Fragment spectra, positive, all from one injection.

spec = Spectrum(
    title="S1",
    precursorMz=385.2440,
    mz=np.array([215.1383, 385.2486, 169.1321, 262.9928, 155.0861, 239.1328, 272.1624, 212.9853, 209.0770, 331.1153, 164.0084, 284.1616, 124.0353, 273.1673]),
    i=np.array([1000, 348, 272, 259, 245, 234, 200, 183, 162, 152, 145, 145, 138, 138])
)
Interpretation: Low-mass fragments fit 155.0861 C12H11+. tR 123 s.

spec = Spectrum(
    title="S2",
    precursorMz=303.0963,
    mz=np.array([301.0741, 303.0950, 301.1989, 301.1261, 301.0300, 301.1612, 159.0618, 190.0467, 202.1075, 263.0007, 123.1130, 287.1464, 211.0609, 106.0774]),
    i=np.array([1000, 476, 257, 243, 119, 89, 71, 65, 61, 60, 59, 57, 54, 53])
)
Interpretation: Ion formula C13H16N2NaO5+; adduct and structure open. This ion alone may not settle the call. Much of the strong signal is not assigned to this ion. tR 128 s.

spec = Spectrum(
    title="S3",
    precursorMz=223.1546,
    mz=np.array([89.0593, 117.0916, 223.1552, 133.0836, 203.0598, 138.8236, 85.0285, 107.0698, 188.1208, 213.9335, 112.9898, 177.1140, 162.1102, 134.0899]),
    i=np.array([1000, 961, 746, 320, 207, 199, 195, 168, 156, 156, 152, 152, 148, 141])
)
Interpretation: Likely formula C10H22O5 ([M+H]+, ion C10H23O5+). tR 122 s.

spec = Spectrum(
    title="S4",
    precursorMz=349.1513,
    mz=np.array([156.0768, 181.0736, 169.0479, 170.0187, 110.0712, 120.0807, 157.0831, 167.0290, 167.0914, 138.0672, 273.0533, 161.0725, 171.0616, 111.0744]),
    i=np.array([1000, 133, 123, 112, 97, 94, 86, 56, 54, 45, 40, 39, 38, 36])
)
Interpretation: Tentative composition C16H21N4O5+. Class: Carboxylic acids and derivatives. tR 88 s.
Peak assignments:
110.0712 C5H8N3+
120.0807 C8H10N+
138.0672 C6H8N3O+
156.0768 C6H10N3O2+
167.0914 C6H15O5+
169.0479 C6H7N3O3+•
181.0736 C9H11NO3+•

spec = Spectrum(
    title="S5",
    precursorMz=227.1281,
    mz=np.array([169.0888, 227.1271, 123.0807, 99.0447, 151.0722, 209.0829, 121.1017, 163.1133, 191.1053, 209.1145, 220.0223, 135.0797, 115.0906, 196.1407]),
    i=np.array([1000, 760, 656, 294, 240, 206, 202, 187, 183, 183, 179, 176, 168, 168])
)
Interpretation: Ion formula C12H19O4+; adduct and structure open. Much of the strong signal is not assigned to this ion. tR 137 s.

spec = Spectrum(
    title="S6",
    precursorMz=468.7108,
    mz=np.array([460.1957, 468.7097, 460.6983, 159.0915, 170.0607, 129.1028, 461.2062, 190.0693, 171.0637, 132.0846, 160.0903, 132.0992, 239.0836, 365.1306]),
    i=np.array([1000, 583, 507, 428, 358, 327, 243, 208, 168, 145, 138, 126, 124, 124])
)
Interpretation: Low-mass fragments fit 159.0915 C10H11N2+, 129.1028 C6H13N2O+. tR 146 s.

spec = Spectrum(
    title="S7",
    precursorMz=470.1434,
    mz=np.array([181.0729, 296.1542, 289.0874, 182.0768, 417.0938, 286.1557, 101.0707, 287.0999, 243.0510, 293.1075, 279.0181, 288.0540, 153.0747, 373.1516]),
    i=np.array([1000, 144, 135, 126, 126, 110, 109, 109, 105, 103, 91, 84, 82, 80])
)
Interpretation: Low-mass fragments fit 101.0707 C4H9N2O+. tR 89 s.

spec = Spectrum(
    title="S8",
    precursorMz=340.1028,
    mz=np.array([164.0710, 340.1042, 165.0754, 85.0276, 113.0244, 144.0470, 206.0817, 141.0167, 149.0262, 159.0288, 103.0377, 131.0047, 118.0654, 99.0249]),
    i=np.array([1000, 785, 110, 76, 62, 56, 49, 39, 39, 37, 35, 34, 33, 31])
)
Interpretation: Ion formula C15H18NO8+; adduct and structure open. A better scan would help confirm this. tR 121 s.
Peak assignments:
85.0276 C4H5O2+
113.0244 C5H5O3+
164.0710 C9H10NO2+
206.0817 C11H12NO3+
340.1042 precursor

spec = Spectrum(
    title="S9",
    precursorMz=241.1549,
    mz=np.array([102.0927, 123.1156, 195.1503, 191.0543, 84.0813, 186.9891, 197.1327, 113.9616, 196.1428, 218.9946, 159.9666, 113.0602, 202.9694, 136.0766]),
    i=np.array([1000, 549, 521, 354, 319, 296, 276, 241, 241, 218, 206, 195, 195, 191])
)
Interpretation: Mass differences fit CH2O2 to 195.1503. Low-mass fragments fit 113.0602 C6H9O2+, 84.0813 C5H10N+. tR 102 s.

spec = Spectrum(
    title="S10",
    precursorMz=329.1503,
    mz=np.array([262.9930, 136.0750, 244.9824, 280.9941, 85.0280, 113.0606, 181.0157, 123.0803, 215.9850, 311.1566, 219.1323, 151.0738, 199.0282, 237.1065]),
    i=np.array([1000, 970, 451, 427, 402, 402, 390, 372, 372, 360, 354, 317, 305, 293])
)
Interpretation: Low-mass fragments fit 123.0803 C8H11O+, 85.0280 C4H5O2+. tR 122 s.

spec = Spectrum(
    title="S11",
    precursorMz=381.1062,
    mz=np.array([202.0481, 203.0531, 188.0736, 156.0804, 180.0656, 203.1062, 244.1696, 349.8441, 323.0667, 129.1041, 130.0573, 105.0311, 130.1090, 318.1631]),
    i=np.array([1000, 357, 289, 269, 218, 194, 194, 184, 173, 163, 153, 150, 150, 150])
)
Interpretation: Tentative composition C18H18N2NaO6+. tR 109 s.

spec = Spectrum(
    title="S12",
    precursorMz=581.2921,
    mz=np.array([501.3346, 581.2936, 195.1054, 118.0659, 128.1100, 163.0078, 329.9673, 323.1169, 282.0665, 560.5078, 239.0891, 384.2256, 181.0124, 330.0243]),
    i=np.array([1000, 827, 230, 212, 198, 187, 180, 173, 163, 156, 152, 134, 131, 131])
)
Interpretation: Mass differences fit SO3 to 501.3346. Low-mass fragments fit 118.0659 C8H8N+. tR 121 s.

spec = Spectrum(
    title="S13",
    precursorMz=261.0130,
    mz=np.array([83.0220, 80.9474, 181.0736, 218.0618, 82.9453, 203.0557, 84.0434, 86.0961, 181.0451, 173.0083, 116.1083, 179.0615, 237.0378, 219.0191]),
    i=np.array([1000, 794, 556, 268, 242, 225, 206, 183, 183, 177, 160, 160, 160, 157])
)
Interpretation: No confident match or formula. tR 89 s.

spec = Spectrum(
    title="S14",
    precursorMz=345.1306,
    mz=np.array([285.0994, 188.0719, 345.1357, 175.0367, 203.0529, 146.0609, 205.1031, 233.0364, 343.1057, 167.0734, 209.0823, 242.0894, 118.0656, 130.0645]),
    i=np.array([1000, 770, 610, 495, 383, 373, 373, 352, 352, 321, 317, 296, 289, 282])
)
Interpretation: Low-mass fragments fit 118.0656 C8H8N+. tR 100 s.

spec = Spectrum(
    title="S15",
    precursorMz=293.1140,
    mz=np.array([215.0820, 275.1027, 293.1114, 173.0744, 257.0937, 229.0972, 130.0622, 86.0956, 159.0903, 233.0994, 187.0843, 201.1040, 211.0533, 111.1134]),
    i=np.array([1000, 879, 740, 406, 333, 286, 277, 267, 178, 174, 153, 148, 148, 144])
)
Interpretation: Mass differences fit H2O to 275.1027, 2 H2O to 257.0937, CH2O2 + H2O to 229.0972. tR 101 s.

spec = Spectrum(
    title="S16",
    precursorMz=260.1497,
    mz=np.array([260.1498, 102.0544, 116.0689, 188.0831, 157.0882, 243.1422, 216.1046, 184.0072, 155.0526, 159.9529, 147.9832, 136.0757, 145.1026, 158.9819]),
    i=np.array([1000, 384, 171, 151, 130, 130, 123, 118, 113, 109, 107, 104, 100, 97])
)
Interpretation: Tentative composition C12H22NO5+. tR 119 s.

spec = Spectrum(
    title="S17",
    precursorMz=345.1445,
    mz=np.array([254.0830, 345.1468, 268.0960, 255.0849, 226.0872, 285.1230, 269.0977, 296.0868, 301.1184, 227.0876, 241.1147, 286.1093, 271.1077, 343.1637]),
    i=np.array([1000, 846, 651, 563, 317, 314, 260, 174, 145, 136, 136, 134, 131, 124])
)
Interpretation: Likely formula C18H20N2O5 ([M+H]+, ion C18H21N2O5+). tR 123 s.

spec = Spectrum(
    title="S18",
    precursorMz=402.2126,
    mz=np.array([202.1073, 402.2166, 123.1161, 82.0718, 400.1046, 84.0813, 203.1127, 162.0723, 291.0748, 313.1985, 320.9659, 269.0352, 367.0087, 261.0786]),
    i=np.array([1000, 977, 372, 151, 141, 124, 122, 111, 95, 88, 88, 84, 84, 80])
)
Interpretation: Low-mass fragments fit 84.0813 C5H10N+. tR 110 s.

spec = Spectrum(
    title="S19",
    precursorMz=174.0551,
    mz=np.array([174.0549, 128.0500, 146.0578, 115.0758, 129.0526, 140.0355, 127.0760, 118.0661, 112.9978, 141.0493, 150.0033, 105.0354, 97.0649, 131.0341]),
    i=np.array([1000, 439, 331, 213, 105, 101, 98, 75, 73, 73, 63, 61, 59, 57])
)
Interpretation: Likely formula C10H7NO2 ([M+H]+, ion C10H8NO2+). tR 103 s.

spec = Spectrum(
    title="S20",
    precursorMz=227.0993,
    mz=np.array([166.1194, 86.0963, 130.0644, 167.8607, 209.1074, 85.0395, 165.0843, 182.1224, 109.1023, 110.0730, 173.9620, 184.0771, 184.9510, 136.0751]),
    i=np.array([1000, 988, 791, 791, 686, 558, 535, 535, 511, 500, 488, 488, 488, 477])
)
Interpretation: Low-mass fragments fit 86.0963 C5H12N+, 85.0395 C3H5N2O+. tR 87 s.

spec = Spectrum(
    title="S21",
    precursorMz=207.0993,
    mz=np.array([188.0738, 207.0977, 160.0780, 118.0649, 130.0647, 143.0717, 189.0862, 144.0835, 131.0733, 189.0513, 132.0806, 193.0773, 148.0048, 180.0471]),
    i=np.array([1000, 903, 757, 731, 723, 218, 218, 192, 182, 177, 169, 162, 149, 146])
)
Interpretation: Low-mass fragments fit 132.0806 C9H10N+, 130.0647 C9H8N+. tR 145 s.

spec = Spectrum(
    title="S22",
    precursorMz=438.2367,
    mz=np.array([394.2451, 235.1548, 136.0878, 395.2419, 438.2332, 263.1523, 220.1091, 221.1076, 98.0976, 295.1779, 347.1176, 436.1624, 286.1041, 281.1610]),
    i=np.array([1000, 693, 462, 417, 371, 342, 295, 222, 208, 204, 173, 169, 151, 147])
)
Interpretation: Unknown. tR 134 s.

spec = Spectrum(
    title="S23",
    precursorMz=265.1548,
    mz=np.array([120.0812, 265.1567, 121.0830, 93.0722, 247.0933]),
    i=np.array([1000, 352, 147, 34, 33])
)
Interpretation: Tentative composition C14H21N2O3+. This ion alone may not settle the call. tR 105 s.
Peak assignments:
120.0812 C8H10N+
265.1567 precursor

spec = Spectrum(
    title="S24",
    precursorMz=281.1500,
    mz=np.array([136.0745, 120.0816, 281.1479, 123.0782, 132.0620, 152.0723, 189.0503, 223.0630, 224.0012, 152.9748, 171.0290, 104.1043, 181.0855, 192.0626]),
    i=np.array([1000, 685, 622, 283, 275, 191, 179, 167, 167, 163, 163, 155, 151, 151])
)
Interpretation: Low-mass fragments fit 120.0816 C8H10N+. tR 87 s.

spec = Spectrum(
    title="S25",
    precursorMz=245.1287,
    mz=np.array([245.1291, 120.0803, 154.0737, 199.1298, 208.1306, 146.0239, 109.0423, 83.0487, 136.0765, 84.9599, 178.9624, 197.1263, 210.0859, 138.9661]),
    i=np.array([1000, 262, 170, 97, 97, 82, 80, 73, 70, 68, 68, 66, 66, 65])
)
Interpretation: Ion formula C14H17N2O2+; adduct and structure open. tR 144 s.

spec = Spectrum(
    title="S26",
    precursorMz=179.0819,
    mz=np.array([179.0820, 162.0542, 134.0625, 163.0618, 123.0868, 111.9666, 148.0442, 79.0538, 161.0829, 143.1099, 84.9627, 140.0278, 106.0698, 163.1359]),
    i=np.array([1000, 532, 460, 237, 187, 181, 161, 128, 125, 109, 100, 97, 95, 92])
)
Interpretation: Tentative composition C9H11N2O2+. The call may need more than this one scan. tR 141 s.

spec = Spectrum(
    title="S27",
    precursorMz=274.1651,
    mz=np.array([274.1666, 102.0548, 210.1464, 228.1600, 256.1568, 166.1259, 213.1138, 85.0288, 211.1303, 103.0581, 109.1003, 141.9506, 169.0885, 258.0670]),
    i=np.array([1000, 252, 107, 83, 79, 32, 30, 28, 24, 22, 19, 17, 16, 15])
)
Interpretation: Likely formula C13H23NO5 ([M+H]+, ion C13H24NO5+). Class: Carboxylic acids and derivatives. tR 140 s.
Peak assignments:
85.0288 C4H5O2+
102.0548 C4H8NO2+
109.1003 C8H13+
228.1600 C12H22NO3+ loss of CH2O2
274.1666 precursor

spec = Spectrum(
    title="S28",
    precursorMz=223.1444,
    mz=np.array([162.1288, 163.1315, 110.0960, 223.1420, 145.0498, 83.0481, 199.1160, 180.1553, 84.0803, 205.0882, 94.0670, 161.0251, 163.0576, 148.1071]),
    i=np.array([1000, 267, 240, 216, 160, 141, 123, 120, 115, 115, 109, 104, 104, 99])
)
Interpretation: Tentative composition C12H19N2O2+. tR 120 s.
Peak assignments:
84.0803 C5H10N+
110.0960 C7H12N+
162.1288 C11H16N+ loss of CH3NO2
223.1420 precursor

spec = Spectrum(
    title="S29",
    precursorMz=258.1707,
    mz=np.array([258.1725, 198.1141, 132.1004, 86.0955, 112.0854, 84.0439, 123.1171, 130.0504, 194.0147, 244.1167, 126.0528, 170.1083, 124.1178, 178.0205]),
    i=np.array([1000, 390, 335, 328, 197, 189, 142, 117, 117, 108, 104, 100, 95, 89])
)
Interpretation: Low-mass fragments fit 130.0504 C5H8NO3+, 123.1171 C9H15+, 84.0439 C4H6NO+. tR 95 s.

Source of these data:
Source: Homo sapiens
Mass spectrometer: maXis 4G
Preparation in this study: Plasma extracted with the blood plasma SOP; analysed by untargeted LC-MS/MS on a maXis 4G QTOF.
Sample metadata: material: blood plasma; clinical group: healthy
Project: Nobel twin study blood plasma
